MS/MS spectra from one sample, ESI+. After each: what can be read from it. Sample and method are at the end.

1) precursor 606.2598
102.0533 (43, C4H8NO2+), 187.1088 (31), 203.1023 (89, C8H15N2O4+), 215.1380 (59), 217.0811 (79, C8H13N2O5+), 231.0986 (70), 244.1285 (100), 245.0765 (98), 376.1732 (50), 606.2607 (35, precursor)
ID: Likely formula C24H39N5O13 ([M+H]+, ion C24H40N5O13+). Retention time: 162 s.

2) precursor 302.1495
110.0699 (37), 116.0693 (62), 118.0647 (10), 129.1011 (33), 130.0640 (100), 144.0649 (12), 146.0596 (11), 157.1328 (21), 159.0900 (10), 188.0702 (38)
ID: Fragments with one fitting formula: 116.0693 C5H10NO2+. Ranked ion formulas (unconfirmed): C16H20N3O3+, score 0.26. Retention time: 158 s.

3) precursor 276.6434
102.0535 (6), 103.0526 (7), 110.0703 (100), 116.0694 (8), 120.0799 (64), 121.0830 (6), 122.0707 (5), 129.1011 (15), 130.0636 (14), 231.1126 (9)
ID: Unassigned. Retention time: 173 s.

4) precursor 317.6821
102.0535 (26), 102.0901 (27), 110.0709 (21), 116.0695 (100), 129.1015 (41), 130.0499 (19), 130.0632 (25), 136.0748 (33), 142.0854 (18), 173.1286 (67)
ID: Fragments with one fitting formula: 116.0695 C5H10NO2+, 102.0535 C4H8NO2+. Retention time: 166 s.

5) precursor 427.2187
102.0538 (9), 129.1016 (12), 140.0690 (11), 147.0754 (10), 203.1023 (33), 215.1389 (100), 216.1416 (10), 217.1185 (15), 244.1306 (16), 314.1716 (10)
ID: Fragments with one fitting formula: 102.0538 C4H8NO2+. Ranked ion formulas (unconfirmed): C24H31N2O5+, score 0.13. Retention time: 174 s.

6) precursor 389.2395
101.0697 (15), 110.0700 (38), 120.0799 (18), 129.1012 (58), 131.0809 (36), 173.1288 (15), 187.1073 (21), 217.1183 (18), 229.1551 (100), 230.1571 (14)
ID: Fragments with one fitting formula: 101.0697 C4H9N2O+. Retention time: 178 s.

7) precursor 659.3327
132.0761 (24, C4H10N3O2+), 171.1127 (31, C8H15N2O2+), 213.1244 (23), 243.1088 (46), 244.1280 (25), 258.1086 (27), 276.1198 (25), 373.1337 (23, C14H21N4O8+), 390.1624 (35), 659.3344 (100, precursor)
ID: Likely formula C27H46N8O11 ([M+H]+, ion C27H47N8O11+). Retention time: 165 s.
Ranked candidates for C27H46N8O11 [M+H]+: CCC(C)C(N)C(=O)NCC(=O)NC(C(=O)NC(CC(N)=O)C(=O)NC(CCC(N)=O)C(=O)NC(CCC(=O)O)C(=O)O)C(C)C (in silico) 0.16; something else 0.84

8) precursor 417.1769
125.0700 (62, C6H9N2O+), 143.1174 (24, C7H15N2O+), 144.0797 (37, C10H10N+), 159.0916 (100, C10H11N2+), 219.1105 (31, C12H15N2O2+), 229.1545 (34), 256.1442 (46, C15H18N3O+), 284.1394 (26, C16H18N3O2+), 303.0974 (51, C15H15N2O5+), 320.1244 (21, C15H18N3O5+)
ID: [M+H]+ of C20H24N4O6; a weak lead is O=C(O)CC(NC(=O)C(Cc1c[nH]c2ccccc12)NC(=O)C1CCCN1)C(=O)O or something close to it. Retention time: 159 s.
Ranked candidates for C20H24N4O6 [M+H]+: O=C(O)CC(NC(=O)C(Cc1c[nH]c2ccccc12)NC(=O)C1CCCN1)C(=O)O 0.43; something else 0.57

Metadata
Organism: Photorhabdus or Xenorhabdus
Mass spectrometer: impact
Preparation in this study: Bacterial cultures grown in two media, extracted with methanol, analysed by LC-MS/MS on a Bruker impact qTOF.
Material: bacterial culture extract
Extract: methanol
Method: Bruker impact qTOF LC-MS/MS
Title: PhotoXeno Thai screen
Keywords: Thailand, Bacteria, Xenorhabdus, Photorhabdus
